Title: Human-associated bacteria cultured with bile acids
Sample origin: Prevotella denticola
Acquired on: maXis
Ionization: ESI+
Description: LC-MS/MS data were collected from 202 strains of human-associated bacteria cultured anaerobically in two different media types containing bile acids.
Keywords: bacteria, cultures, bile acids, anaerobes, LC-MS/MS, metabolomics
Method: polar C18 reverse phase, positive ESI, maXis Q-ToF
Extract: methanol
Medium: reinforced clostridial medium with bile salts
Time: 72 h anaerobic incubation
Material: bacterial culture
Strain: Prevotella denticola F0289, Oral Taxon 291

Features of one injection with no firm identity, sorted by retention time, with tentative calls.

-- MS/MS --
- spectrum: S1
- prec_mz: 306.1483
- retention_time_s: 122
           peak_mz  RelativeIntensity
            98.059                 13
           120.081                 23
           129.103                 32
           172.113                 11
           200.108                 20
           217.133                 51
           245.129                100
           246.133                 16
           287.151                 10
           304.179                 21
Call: Tentative composition C12H24N3O4S+. This scan alone may not settle the call.

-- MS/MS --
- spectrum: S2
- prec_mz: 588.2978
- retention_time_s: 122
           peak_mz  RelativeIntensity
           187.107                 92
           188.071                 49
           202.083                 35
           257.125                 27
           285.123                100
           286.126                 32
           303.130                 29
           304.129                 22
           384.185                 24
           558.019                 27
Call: Tentative composition C24H42N7O10+. This scan alone may not settle the call. Estimated probability 0.65.
Peak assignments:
- 285.123 = C16H17N2O3+
- 257.125 = C10H17N4O4+
- 188.071 = C11H10NO2+
- 187.107 = C8H15N2O3+

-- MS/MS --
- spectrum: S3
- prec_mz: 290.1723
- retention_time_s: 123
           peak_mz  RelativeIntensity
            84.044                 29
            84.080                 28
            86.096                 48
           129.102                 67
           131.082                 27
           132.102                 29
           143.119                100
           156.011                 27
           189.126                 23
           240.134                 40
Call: Ion C12H24N3O5+, likely [M+H]+ of C12H23N3O5; structure open. This scan alone may not settle the call. Estimated probability 0.76.
Peak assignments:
- 240.134 = C11H18N3O3+ loss of CH6O2
- 189.126 = C11H15N3+•
- 143.119 = C7H15N2O+
- 132.102 = C6H14NO2+
- 131.082 = C5H11N2O2+
- 129.102 = C6H13N2O+
- 86.096 = C5H12N+
- 84.080 = C5H10N+
- 84.044 = C4H6NO+
Possible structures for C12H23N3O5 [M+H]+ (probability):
- Thr-Gly-Ile, CCC(C)C(NC(=O)CNC(=O)C(N)C(C)O)C(=O)O 25%
- Ala-Ser-Ile, CCC(C)C(NC(=O)C(CO)NC(=O)C(C)N)C(=O)O 7%
- Ser-Ala-Ile, CCC(C)C(NC(=O)C(C)NC(=O)C(N)CO)C(=O)O 5%
- something else 63%

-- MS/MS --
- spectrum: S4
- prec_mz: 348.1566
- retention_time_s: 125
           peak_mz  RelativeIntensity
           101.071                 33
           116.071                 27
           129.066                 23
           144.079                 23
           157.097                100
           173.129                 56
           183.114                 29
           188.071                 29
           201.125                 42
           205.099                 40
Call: Tentative composition C14H26N3O5S+. Estimated probability 0.59.
Peak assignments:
- 201.125 = C12H15N3+•
- 188.071 = C11H10NO2+
- 173.129 = C8H17N2O2+
- 157.097 = C7H13N2O2+
- 129.066 = C5H9N2O2+
- 116.071 = C5H10NO2+
- 101.071 = C4H9N2O+
Possible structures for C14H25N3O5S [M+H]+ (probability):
- Thr-Met-Pro, CSCCC(NC(=O)C(N)C(C)O)C(=O)N1CCCC1C(=O)O 14%
- something else 86%

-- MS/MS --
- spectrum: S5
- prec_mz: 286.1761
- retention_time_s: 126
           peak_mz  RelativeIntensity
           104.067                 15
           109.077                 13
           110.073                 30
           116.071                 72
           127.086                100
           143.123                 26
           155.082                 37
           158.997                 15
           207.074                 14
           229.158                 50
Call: Ion formula C13H24N3O4+; adduct and structure open. This scan alone may not settle the call.

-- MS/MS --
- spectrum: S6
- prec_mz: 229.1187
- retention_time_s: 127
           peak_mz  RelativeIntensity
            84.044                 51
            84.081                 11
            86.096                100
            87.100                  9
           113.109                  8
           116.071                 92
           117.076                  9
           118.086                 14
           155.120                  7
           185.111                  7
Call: Ion C10H17N2O4+, likely [M+H]+ of C10H16N2O4; structure open. Likely class: Carboxylic acids and derivatives. Estimated probability 0.75.
Peak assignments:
- 118.086 = C5H12NO2+
- 116.071 = C5H10NO2+
- 86.096 = C5H12N+
- 84.081 = C5H10N+
- 84.044 = C4H6NO+

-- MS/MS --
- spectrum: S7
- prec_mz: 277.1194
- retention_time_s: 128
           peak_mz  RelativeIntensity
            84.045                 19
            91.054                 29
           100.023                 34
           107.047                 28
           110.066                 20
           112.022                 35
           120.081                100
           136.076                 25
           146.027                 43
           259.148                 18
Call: Tentative composition C14H17N2O4+. This scan alone may not settle the call.

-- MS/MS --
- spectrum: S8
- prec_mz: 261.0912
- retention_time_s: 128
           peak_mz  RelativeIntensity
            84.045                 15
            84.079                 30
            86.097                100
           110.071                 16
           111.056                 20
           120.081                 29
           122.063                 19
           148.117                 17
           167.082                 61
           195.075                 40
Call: Tentatively PyroGlu-Met, CSCCC(NC(=O)C1CCC(=O)N1)C(=O)O or a related isomer (C10H16N2O4S, [M+H]+). This scan alone may not settle the call. Estimated probability 0.51.
Peak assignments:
- 167.082 = C8H11N2O2+ loss of C2H6O2S
- 122.063 = C4H12NOS+
- 120.081 = C8H10N+
- 111.056 = C5H7N2O+
- 86.097 = C5H12N+
- 84.045 = C4H6NO+
Possible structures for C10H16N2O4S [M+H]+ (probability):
- PyroGlu-Met, CSCCC(NC(=O)C1CCC(=O)N1)C(=O)O 11%
- something else 89%

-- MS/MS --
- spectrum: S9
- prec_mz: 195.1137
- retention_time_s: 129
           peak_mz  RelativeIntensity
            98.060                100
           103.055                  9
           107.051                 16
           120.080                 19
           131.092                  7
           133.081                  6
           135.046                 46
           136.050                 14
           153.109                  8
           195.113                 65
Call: Ion formula C10H15N2O2+; adduct and structure open. This scan alone may not settle the call. Estimated probability 0.93.
Peak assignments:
- 195.113 = C10H15N2O2+ precursor
- 120.080 = C8H10N+ loss of C2H5NO2
- 103.055 = C8H7+ loss of C2H8N2O2
- 98.060 = C5H8NO+ loss of C5H7NO

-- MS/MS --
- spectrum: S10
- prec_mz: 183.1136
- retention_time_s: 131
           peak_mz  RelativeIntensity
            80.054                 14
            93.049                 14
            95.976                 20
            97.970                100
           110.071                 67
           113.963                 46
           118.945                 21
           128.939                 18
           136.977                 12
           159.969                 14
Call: Tentative composition C9H15N2O2+. This scan alone may not settle the call. Some main peaks are unassigned, so the spectrum may be mixed.

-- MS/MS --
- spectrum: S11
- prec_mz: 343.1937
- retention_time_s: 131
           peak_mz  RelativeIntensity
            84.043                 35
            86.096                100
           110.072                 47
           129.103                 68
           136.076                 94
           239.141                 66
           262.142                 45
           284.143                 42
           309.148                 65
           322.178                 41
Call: Low-mass fragments fit 136.076 C8H10NO+, 129.103 C6H13N2O+, 86.096 C5H12N+. Often a marker: 136.076 (tyrosine immonium), 86.096 (leucine or isoleucine immonium); isomers are possible.

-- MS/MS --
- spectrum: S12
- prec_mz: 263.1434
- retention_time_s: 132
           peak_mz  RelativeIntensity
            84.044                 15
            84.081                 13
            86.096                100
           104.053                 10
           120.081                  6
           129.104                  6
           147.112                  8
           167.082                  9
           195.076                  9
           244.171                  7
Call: Tentatively H-Ile-Met-OH, CCC(C)C(N)C(=O)NC(CCSC)C(=O)O or a related isomer (C11H22N2O3S, [M+H]+). Likely class: Carboxylic acids and derivatives. Estimated probability 0.64.
Peak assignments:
- 167.082 = C8H11N2O2+ loss of C3H12OS
- 147.112 = C6H15N2O2+
- 120.081 = C8H10N+
- 104.053 = C4H10NS+
- 86.096 = C5H12N+
- 84.081 = C5H10N+
- 84.044 = C4H6NO+
Possible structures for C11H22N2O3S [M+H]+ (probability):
- Leu-met, CSCCC(NC(=O)C(N)CC(C)C)C(=O)O 17%
- H-Ile-Met-OH, CCC(C)C(N)C(=O)NC(CCSC)C(=O)O 6%
- something else 77%

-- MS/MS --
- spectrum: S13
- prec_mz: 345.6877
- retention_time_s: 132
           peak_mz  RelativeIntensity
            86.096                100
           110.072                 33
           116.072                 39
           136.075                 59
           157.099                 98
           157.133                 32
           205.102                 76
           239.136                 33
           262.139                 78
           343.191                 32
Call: Low-mass fragments fit 86.096 C5H12N+. Often a marker: 86.096 (leucine or isoleucine immonium); isomers are possible.

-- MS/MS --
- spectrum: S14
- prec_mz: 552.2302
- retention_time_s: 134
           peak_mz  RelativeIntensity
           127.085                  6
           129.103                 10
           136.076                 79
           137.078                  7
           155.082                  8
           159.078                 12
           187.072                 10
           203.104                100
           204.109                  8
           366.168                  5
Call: Tentatively CC(NC(=O)C(N)CC(=O)O)C(=O)NC(Cc1ccc(O)cc1)C(=O)N1CCCC1C(=O)NC(CO)C(=O)O or a related isomer (C24H33N5O10, [M+H]+). Likely class: Polypeptides. Estimated probability 0.51.
Peak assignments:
- 203.104 = C8H15N2O4+
- 187.072 = C7H11N2O4+
- 155.082 = C7H11N2O2+
- 136.076 = C8H10NO+
- 129.103 = C6H13N2O+
Possible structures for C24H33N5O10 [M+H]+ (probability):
- CC(NC(=O)C(N)CC(=O)O)C(=O)NC(Cc1ccc(O)cc1)C(=O)N1CCCC1C(=O)NC(CO)C(=O)O 7%
- NCC(=O)NC(CCC(=O)O)C(=O)NC(Cc1ccc(O)cc1)C(=O)N1CCCC1C(=O)NC(CO)C(=O)O (in silico) 3%
- something else 90%

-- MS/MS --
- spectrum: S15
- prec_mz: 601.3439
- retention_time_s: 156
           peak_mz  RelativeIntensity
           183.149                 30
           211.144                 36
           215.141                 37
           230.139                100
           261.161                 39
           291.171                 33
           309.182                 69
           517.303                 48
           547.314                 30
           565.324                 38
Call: Ion C28H49N4O10+, likely [M+H]+ of C28H48N4O10; structure open. Estimated probability 0.73.
Peak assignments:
- 565.324 = C28H45N4O8+ loss of 2 H2O
- 547.314 = C28H43N4O7+ loss of 3 H2O
- 309.182 = C16H25N2O4+
- 291.171 = C16H23N2O3+
- 261.161 = C15H21N2O2+
- 230.139 = C11H20NO4+
- 215.141 = C13H17N3+•
- 211.144 = C11H19N2O2+
- 183.149 = C10H19N2O+

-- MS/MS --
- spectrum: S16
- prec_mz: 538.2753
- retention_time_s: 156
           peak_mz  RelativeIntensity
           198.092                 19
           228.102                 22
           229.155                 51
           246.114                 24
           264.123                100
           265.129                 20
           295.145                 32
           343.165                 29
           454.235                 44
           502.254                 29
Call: Tentative composition C26H40N3O9+. Estimated probability 0.57.
Peak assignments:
- 502.254 = C26H36N3O7+ loss of 2 H2O
- 454.235 = C25H32N3O5+ loss of CH8O4
- 343.165 = C19H23N2O4+
- 295.145 = C18H19N2O2+
- 264.123 = C14H18NO4+
- 246.114 = C14H16NO3+
- 229.155 = C11H21N2O3+
- 228.102 = C14H14NO2+
- 198.092 = C13H12NO+
Possible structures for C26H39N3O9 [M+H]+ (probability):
- CC(C)CC(NC(=O)C1CCCN1C(=O)C(Cc1ccccc1)NCC(=O)C(O)C(O)C(O)CO)C(=O)O (in silico) 6%
- CCC(C)C(NC(=O)C1CCCN1C(=O)C(Cc1ccccc1)NCC(=O)C(O)C(O)C(O)CO)C(=O)O (in silico) 6%
- something else 88%

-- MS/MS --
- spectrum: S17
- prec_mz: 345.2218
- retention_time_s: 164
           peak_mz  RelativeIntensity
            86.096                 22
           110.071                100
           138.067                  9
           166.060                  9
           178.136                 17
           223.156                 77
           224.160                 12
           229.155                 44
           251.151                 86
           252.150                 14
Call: Probably not a sample metabolite as such: magnesium adduct ion, MgC13H34N2O5Na+. Estimated probability 0.51.

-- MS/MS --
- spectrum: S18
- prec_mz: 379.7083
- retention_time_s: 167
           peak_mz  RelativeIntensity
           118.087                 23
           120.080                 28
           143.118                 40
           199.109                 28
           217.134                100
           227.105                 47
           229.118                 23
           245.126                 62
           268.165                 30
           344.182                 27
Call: Low-mass fragments fit 120.080 C8H10N+, 118.087 C5H12NO2+. Often a marker: 120.080 (phenylalanine immonium); isomers are possible.

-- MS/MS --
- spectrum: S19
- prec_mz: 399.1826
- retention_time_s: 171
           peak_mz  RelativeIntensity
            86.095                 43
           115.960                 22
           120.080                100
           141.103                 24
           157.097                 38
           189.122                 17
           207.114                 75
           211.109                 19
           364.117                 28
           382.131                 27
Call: Low-mass fragments fit 141.103 C7H13N2O+, 120.080 C8H10N+. Often a marker: 120.080 (phenylalanine immonium); isomers are possible.

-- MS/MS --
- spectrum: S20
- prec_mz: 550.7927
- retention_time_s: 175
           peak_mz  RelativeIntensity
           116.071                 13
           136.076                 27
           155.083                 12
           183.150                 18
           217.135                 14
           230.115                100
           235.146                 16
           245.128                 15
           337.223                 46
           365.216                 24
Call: Low-mass fragments fit 136.076 C8H10NO+, 116.071 C5H10NO2+. Often a marker: 136.076 (tyrosine immonium); isomers are possible.

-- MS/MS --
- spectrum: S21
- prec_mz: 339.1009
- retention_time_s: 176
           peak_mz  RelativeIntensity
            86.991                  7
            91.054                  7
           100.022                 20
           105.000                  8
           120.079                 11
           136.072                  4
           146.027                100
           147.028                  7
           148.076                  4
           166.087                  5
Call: Tentative composition C15H19N2O5S+. Estimated probability 0.57.
Peak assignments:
- 166.087 = C9H12NO2+
- 146.027 = C5H8NO2S+
- 105.000 = C3H5O2S+
- 100.022 = C4H6NS+
- 91.054 = C7H7+

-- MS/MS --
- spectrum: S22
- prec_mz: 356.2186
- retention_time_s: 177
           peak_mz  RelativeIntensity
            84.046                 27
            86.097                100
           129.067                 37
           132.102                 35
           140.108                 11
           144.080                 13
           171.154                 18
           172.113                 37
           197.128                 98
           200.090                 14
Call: Tentative composition C17H30N3O5+. Estimated probability 0.88.
Peak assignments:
- 197.128 = C10H17N2O2+
- 172.113 = C12H14N+
- 132.102 = C6H14NO2+
- 86.097 = C5H12N+

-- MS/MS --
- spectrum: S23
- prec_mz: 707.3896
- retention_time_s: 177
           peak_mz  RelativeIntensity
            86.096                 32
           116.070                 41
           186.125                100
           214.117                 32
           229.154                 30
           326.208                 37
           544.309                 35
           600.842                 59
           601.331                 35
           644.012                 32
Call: Low-mass fragments fit 116.070 C5H10NO2+, 86.096 C5H12N+. Often a marker: 86.096 (leucine or isoleucine immonium); isomers are possible.

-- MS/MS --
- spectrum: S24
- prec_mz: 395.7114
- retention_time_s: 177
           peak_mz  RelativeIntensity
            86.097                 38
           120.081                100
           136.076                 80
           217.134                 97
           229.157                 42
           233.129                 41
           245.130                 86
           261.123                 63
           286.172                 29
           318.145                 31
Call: Low-mass fragments fit 136.076 C8H10NO+, 120.081 C8H10N+, 86.097 C5H12N+. Often a marker: 136.076 (tyrosine immonium), 120.081 (phenylalanine immonium), 86.097 (leucine or isoleucine immonium); isomers are possible.

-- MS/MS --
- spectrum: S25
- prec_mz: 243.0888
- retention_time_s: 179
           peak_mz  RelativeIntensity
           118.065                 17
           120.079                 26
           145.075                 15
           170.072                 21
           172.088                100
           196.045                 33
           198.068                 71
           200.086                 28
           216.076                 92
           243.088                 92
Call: [M+H]+ of C12H10N4O2; best candidate, uncertain: lumichrome, Cc1cc2nc3[nH]c(=O)[nH]c(=O)c3nc2cc1C.

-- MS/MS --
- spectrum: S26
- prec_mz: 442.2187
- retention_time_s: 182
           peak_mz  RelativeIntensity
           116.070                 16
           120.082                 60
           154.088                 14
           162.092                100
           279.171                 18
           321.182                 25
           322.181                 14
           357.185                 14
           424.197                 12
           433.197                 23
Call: Low-mass fragments fit 120.082 C8H10N+, 116.070 C5H10NO2+. Often a marker: 120.082 (phenylalanine immonium); isomers are possible.

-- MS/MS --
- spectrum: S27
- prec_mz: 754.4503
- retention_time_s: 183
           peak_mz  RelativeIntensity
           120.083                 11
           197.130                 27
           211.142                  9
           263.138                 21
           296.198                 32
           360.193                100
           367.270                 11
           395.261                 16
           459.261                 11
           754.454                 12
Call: Ion C39H60N7O8+, likely [M+H]+ of C39H59N7O8; structure open. Likely class: Polypeptides. Estimated probability 0.87.
Peak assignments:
- 754.454 = C39H60N7O8+ precursor
- 459.261 = C24H35N4O5+
- 395.261 = C15H35N6O6+
- 296.198 = C15H26N3O3+
- 263.138 = C14H19N2O3+
Possible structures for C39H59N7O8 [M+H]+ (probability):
- CC(C)C(N)C(=O)N1CCCC1C(=O)NC(C(=O)NC(C(=O)N1CCCC1C(=O)N1CCCC1C(=O)NC(Cc1ccccc1)C(=O)O)C(C)C)C(C)C (in silico) 19%
- CC(C)C(NC(=O)C1CCCN1)C(=O)NC(C(=O)NC(C(=O)N1CCCC1C(=O)N1CCCC1C(=O)NC(Cc1ccccc1)C(=O)O)C(C)C)C(C)C (in silico) 3%
- something else 78%

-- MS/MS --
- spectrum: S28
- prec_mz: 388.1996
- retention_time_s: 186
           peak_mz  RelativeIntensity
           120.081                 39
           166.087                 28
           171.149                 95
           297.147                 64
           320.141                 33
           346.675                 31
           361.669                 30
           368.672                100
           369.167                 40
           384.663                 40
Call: Low-mass fragments fit 166.087 C9H12NO2+, 120.081 C8H10N+. Often a marker: 120.081 (phenylalanine immonium); isomers are possible.

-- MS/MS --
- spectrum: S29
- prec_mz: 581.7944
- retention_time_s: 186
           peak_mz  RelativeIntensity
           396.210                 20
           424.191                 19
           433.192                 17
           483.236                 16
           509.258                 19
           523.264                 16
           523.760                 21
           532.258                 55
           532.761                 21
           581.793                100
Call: Not annotated.

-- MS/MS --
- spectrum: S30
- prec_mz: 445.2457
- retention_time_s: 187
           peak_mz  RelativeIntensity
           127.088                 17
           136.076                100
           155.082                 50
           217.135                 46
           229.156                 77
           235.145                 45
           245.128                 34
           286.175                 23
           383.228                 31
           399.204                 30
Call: Losses from the precursor: C2H6O to 399.204. Low-mass fragments fit 136.076 C8H10NO+. Often a marker: 136.076 (tyrosine immonium); isomers are possible.

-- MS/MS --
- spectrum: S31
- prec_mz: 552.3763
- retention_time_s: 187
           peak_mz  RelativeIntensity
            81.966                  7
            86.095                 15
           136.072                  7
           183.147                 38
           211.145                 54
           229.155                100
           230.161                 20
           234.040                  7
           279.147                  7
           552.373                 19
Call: Ion C28H50N5O6+, likely [M+H]+ of C28H49N5O6; structure open. Estimated probability 0.75.
Peak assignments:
- 552.373 = C28H50N5O6+ precursor
- 229.155 = C11H21N2O3+
- 211.145 = C11H19N2O2+
- 136.072 = C3H10N3O3+
Possible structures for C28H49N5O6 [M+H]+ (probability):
- CCC(C)C(N)C(=O)N1CCCC1C(=O)NC(C(=O)N1CCCC1C(=O)NC(C(=O)O)C(C)CC)C(C)CC (in silico) 20%
- something else 80%

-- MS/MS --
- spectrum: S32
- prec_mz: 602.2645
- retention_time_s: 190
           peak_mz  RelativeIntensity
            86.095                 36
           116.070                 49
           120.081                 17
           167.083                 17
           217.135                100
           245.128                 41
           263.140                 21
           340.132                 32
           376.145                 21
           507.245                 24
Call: Ion C29H40N5O7S+, likely [M+H]+ of C29H39N5O7S; structure open. This scan alone may not settle the call. Estimated probability 0.92.
Peak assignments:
- 507.245 = C27H33N5O5+•
- 340.132 = C15H22N3O4S+
- 263.140 = C14H19N2O3+
- 245.128 = C14H17N2O2+
- 217.135 = C13H17N2O+
- 120.081 = C8H10N+
- 116.070 = C5H10NO2+
Possible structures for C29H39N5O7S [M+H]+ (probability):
- CSCCC(NC(=O)C1CCC(=O)N1)C(=O)N1CCCC1C(=O)NC(Cc1ccccc1)C(=O)N1CCCC1C(=O)O (in silico) 20%
- something else 80%

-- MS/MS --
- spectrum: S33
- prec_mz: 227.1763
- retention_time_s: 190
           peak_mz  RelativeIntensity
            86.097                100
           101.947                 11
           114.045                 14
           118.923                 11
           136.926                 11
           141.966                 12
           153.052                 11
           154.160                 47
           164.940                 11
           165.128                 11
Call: Ion formula C12H23N2O2+; adduct and structure open. This scan alone may not settle the call.

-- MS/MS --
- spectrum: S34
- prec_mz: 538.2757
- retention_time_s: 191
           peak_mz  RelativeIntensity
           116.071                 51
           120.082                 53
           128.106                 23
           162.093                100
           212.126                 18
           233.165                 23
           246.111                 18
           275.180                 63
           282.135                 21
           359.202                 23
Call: Ion C26H40N3O9+, likely [M+H]+ of C26H39N3O9; structure open. Likely class: Carboxylic acids and derivatives. Estimated probability 0.82.
Peak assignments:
- 282.135 = C14H20NO5+
- 275.180 = C21H23+
- 233.165 = C14H21N2O+
- 120.082 = C8H10N+
- 116.071 = C5H10NO2+
Possible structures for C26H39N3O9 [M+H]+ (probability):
- CC(C)CC(NC(=O)C(Cc1ccccc1)NCC(=O)C(O)C(O)C(O)CO)C(=O)N1CCCC1C(=O)O (in silico) 12%
- CC(C)CC(NC(=O)C(Cc1ccccc1)NC1OC(CO)C(O)C(O)C1O)C(=O)N1CCCC1C(=O)O (in silico) 3%
- something else 85%
